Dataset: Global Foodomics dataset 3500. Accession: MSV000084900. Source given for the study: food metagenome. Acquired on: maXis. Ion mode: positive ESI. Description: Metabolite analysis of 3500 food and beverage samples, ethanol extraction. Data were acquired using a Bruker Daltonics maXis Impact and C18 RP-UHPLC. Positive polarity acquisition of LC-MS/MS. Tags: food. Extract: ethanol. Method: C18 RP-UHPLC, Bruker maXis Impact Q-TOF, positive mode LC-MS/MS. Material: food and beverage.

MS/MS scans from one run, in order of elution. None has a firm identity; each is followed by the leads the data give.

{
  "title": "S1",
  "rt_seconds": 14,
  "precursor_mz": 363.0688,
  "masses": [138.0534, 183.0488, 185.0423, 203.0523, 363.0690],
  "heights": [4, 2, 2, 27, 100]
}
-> Ion formula C15H16NaO9+; adduct and structure open. This ion alone may not settle the call.

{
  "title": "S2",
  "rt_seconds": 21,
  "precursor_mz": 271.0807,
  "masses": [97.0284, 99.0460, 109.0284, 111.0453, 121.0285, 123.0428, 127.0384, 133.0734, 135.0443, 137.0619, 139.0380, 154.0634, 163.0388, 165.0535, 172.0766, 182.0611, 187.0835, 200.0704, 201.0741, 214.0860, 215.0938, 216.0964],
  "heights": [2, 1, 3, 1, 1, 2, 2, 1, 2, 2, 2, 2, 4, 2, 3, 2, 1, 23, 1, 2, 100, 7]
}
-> Tentative composition C12H15O7+. This scan alone may not settle the call. Some main peaks are unassigned, so the spectrum may be mixed.

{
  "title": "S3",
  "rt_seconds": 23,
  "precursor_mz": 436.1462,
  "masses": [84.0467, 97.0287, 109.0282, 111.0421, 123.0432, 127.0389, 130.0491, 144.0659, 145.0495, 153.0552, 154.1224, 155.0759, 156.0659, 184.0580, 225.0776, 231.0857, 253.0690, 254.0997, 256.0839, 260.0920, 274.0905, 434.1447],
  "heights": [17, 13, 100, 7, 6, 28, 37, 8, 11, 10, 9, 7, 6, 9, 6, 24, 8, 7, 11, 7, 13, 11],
  "annotation": ["", "C5H5O2+", "C6H5O2+", "", "C7H7O2+", "C6H7O3+", "", "", "C6H9O4+", "C8H9O3+", "C9H16NO+", "", "C7H10NO3+", "", "", "C10H15O6+", "", "", "", "C14H14NO4+", "", ""]
}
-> Tentative composition C17H26NO12+. This scan alone may not settle the call.

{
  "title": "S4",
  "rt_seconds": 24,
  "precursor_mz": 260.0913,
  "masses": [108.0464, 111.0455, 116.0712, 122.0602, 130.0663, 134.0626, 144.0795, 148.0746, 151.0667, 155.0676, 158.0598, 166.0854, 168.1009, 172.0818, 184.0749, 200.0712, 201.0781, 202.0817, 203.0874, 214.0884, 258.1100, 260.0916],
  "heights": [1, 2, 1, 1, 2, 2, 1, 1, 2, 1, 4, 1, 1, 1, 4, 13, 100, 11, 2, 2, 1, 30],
  "annotation": ["", "", "", "", "", "", "", "", "", "", "", "", "", "", "", "C12H10NO2+ (C2H4O2 lost)", "C12H11NO2+•", "", "", "", "", "C14H14NO4+ (precursor)"]
}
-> Tentative composition C14H14NO4+. This scan alone may not settle the call.

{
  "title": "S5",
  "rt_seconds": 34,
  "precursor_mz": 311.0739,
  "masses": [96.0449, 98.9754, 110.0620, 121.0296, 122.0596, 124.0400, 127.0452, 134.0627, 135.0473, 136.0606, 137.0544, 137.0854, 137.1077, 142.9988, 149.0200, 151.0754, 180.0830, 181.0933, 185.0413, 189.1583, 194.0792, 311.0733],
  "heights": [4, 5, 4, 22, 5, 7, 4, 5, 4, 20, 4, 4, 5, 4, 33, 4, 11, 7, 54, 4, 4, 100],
  "annotation": ["", "", "", "", "", "", "", "", "", "", "", "", "", "", "C6H6NaO3+", "C9H11O2+", "", "", "C6H10NaO5+", "", "", "C12H16NaO8+ (precursor)"]
}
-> C12H16NaO8+; most likely C12H16O8 as [M+Na]+. No structure assigned. This scan alone may not settle the call.
Possible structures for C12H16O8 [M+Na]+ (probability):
  Glucosylisomaltol, CC(=O)c1occc1OC1OC(CO)C(O)C(O)C1O 11%
  2-(2,3-dihydroxyphenoxy)-6-(hydroxymethyl)oxane-3,4,5-triol, OCC1OC(Oc2cccc(O)c2O)C(O)C(O)C1O 8%
  Cc1occc(=O)c1OC1OC(CO)C(O)C(O)C1O 5%
  2-(2,4-dihydroxyphenoxy)-6-(hydroxymethyl)oxane-3,4,5-triol, OCC1OC(Oc2ccc(O)cc2O)C(O)C(O)C1O 3%
  not listed 73%

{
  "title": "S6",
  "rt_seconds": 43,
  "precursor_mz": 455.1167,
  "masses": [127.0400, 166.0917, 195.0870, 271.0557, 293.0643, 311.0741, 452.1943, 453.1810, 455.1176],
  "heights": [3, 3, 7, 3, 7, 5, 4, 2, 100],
  "annotation": ["C6H7O3+", "", "C7H15O6+", "", "C12H14NaO7+", "C12H16NaO8+", "", "", "C18H24NaO12+ (precursor)"]
}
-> Tentative composition C18H24NaO12+.
Possible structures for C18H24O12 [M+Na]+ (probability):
  Griselinoside, COC(=O)C1=COC(OC2OC(CO)C(O)C(O)C2O)C2C(C(=O)OC)CC(=O)C12 30%
  Asperulosidic acid, CC(=O)OCC1=CC(O)C2C(C(=O)O)=COC(OC3OC(CO)C(O)C(O)C3O)C12 5%
  not listed 65%

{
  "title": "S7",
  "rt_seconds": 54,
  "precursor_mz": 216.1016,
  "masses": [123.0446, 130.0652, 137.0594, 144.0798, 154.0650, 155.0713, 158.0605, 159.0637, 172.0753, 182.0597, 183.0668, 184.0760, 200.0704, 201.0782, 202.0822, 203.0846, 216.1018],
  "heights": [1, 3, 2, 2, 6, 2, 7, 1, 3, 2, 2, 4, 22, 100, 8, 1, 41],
  "annotation": ["", "", "", "", "C11H8N+ (C2H6O2 lost)", "", "C10H8NO+ (C3H6O lost)", "", "", "", "", "C12H10NO+ (CH4O lost)", "C12H10NO2+ (CH4 lost)", "C12H11NO2+•", "", "", "C13H14NO2+ (precursor)"]
}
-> C13H14NO2+; most likely C13H13NO2 as [M+H]+. No structure assigned.

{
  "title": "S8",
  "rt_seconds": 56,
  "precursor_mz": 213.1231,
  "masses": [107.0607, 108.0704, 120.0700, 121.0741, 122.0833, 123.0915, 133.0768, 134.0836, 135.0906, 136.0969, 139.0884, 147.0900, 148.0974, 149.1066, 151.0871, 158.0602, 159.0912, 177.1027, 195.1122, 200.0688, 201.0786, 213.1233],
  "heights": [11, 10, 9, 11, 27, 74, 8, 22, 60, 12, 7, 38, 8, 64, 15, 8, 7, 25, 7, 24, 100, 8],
  "annotation": ["C6H7N2+", "", "", "", "C7H10N2+•", "C7H11N2+ (C3H6O3 lost)", "C8H9N2+ (C2H8O3 lost)", "C8H10N2+•", "", "", "", "", "C6H14NO3+ (C4H3N lost)", "C9H13N2+ (CH2O2 + H2O lost)", "C8H11N2O+ (C2H6O2 lost)", "", "C10H11N2+ (3 H2O lost)", "C10H13N2O+ (2 H2O lost)", "C10H15N2O2+ (H2O lost)", "", "", "C10H17N2O3+ (precursor)"]
}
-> C10H17N2O3+; most likely C10H16N2O3 as [M+H]+. No structure assigned. Class: Diazines.

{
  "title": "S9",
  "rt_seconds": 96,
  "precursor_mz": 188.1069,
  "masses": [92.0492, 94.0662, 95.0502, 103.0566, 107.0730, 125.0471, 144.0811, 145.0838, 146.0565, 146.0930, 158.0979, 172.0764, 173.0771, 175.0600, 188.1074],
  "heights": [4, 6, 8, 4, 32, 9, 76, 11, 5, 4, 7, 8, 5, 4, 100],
  "annotation": ["C6H6N+ (C6H8O lost)", "", "", "", "C7H9N+•", "", "C10H10N+ (C2H4O lost)", "", "", "", "", "C11H10NO+ (CH4 lost)", "", "", "C12H14NO+ (precursor)"]
}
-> Tentative composition C12H14NO+. The call may need more than this one scan.

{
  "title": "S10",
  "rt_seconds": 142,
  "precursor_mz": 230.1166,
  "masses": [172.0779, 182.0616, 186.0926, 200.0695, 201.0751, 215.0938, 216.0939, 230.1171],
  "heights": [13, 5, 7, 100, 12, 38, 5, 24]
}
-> Tentative composition C14H16NO2+. The call may need more than this one scan.

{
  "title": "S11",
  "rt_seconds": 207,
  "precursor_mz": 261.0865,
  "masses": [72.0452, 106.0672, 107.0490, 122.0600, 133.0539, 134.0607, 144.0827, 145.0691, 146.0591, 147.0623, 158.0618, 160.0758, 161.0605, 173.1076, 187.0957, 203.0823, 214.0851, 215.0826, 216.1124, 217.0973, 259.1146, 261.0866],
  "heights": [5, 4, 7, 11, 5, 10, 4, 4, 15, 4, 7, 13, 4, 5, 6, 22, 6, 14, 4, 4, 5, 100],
  "annotation": ["C3H6NO+", "", "C7H7O+", "C7H8NO+", "", "C8H8NO+", "", "", "C9H8NO+", "", "", "C10H10NO+", "C10H9O2+", "C11H13N2+ (C2O4 lost)", "", "C11H11N2O2+ (C2H2O2 lost)", "", "", "", "C12H13N2O2+ (CO2 lost)", "", "C13H13N2O4+ (precursor)"]
}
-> Tentative composition C13H13N2O4+. This scan alone may not settle the call.

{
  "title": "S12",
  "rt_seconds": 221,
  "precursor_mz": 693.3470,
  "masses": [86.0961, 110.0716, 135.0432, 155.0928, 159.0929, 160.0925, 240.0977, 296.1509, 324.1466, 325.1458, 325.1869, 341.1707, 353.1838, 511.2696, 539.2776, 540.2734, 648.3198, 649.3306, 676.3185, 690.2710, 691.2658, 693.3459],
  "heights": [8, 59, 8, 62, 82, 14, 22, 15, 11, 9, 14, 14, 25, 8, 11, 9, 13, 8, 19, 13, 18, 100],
  "annotation": ["C5H12N+", "C5H8N3+", "C8H7O2+", "C6H11N4O+", "", "", "C10H14N3O4+", "C16H18N5O+", "", "", "C15H25N4O4+", "C16H25N2O6+", "C17H21N8O+", "", "C31H35N6O3+", "", "", "", "C33H42N9O7+ (NH3 lost)", "", "", "C33H45N10O7+ (precursor)"]
}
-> C33H45N10O7+; most likely C33H44N10O7 as [M+H]+. No structure assigned. Class: Polypeptides.

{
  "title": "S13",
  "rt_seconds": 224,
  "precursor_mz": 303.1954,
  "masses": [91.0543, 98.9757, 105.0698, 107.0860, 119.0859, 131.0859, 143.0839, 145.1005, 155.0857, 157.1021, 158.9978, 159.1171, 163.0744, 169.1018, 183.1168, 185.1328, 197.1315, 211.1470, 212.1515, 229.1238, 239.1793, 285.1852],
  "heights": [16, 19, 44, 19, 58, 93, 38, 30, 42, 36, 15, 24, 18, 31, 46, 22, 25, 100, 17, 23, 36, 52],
  "annotation": ["C7H7+", "", "C8H9+", "C8H11+", "C9H11+", "C10H11+", "", "C11H13+", "C12H11+", "C12H13+", "", "C12H15+", "", "C13H13+", "C14H15+", "C14H17+", "C15H17+", "", "", "", "C18H23+ (CH2O2 + H2O lost)", "C19H25O2+ (H2O lost)"]
}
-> Ion formula C19H27O3+; adduct and structure open.

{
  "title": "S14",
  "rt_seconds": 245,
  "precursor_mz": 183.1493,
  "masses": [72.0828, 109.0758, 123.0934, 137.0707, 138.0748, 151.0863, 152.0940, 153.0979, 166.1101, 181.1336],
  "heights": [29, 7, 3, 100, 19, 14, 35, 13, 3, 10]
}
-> Small ions: 109.0758 C6H9N2+.

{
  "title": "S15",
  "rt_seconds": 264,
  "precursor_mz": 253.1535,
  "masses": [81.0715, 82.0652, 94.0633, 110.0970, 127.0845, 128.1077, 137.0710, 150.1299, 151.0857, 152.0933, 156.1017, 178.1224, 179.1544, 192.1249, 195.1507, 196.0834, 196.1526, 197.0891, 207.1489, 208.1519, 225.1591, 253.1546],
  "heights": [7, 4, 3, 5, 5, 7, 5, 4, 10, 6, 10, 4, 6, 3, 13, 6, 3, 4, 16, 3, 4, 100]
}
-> Precursor loses CO to 225.1591, CH2O2 to 207.1489, C2H5NO2 to 178.1224. Small ions: 156.1017 C8H14NO2+, 152.0933 C6H10N5+, 137.0710 C7H9N2O+, 110.0970 C7H12N+, 82.0652 C5H8N+.

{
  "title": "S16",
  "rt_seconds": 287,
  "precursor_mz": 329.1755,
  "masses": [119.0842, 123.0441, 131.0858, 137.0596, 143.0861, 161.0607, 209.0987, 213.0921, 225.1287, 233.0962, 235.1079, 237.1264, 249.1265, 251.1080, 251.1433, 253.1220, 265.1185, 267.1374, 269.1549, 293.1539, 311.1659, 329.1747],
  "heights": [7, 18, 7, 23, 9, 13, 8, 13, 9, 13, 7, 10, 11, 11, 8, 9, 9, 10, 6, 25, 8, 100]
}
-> C20H25O4+; most likely C20H24O4 as [M+H]+. No structure assigned.

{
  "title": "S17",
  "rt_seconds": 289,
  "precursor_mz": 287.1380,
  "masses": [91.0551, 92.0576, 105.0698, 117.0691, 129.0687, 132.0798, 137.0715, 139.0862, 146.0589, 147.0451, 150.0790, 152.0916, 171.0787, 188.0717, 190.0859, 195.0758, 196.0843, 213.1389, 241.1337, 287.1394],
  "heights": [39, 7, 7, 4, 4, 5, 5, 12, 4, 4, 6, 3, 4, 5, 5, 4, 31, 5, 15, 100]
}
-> Small ions: 152.0916 C5H14NO4+, 137.0715 C7H9N2O+, 105.0698 C8H9+.

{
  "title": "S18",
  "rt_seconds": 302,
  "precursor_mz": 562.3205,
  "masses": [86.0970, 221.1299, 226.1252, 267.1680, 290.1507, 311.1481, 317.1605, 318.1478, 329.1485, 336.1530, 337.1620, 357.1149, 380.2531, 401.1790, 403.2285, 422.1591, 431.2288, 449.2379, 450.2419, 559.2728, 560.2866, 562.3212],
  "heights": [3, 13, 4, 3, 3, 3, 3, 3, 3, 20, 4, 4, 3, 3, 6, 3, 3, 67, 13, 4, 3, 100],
  "annotation": ["C5H12N+", "", "", "C12H24N2NaO3+", "", "", "", "", "C16H22N2NaO4+", "C14H23N3NaO5+", "C16H26NaO6+", "", "C18H35N3NaO4+", "C18H26N4NaO5+", "", "", "", "C20H34N4NaO6+", "", "", "", "C26H45N5NaO7+ (precursor)"]
}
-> C26H45N5NaO7+; most likely C26H45N5O7 as [M+Na]+. No structure assigned.

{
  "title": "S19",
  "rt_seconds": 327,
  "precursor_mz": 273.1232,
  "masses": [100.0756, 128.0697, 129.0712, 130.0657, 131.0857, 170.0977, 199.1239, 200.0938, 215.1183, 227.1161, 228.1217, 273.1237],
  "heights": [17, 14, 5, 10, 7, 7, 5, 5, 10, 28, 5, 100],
  "annotation": ["C5H10NO+", "C6H10NO2+", "", "C9H8N+", "C10H11+", "", "C13H15N2+ (C2H2O3 lost)", "C12H12N2O+•", "C13H15N2O+ (C2H2O2 lost)", "", "", "C15H17N2O3+ (precursor)"]
}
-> C15H17N2O3+; most likely C15H16N2O3 as [M+H]+. No structure assigned.

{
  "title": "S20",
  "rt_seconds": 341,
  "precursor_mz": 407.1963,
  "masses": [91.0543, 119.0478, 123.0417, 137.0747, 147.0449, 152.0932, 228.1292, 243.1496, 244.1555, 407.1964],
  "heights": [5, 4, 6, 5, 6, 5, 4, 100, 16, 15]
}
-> Small ions: 152.0932 C6H10N5+, 91.0543 C7H7+.

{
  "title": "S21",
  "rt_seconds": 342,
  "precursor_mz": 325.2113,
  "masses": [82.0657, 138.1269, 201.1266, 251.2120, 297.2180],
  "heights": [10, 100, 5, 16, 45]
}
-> Precursor loses C2H2O3 to 251.2120. Small ions: 82.0657 C5H8N+.

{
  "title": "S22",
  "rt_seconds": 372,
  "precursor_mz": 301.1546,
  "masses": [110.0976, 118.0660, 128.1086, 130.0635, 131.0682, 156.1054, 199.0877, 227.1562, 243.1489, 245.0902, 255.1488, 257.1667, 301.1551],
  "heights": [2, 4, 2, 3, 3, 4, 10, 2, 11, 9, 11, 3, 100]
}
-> Tentative composition C17H21N2O3+. This scan alone may not settle the call.

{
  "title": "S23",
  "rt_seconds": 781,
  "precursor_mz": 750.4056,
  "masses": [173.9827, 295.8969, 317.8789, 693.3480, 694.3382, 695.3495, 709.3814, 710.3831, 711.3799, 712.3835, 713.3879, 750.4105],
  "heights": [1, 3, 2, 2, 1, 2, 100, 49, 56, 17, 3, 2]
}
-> Candidate ion formulas, none certain: C37H61NNaO13+ 0.11.
